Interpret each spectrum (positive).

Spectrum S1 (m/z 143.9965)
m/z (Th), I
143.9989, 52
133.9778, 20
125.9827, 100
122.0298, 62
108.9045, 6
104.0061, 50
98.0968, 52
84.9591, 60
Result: Likely inorganic or metal-containing ion. Retention 4.8 min.

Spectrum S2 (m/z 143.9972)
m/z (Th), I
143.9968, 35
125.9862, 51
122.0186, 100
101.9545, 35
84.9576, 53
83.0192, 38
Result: Likely inorganic or metal-containing ion. A better scan would help confirm this. Retention 4.9 min.

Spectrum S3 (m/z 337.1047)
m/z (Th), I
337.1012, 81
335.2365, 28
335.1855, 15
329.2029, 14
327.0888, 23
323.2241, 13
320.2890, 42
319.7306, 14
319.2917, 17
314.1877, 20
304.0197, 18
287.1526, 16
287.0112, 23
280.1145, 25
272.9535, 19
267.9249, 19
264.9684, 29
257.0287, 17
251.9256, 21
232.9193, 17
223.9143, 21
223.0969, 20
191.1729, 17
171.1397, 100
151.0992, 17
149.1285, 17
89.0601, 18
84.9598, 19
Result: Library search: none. Formula: undetermined. Small ions: 171.1397 C10H19O2+, 89.0601 C4H9O2+. Commonly read as 89.0601 (polyethylene glycol unit), though other structures fit. Retention 5.0 min.

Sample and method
Organism or sample type: Pan troglodytes
Acquired on: maXis
Preparation in this study: Skin swabs extracted; C18 reversed-phase LC-MS/MS, positive mode, maXis qTOF.
Study design: Skin swabs from Hadza people and from chimpanzees, plus environmental items such as repellents, were profiled by untargeted LC-MS/MS. The design compares skin of different body sites and species against control blanks.
Method: C18 reversed-phase, positive mode, maXis
Material: skin swab
Title: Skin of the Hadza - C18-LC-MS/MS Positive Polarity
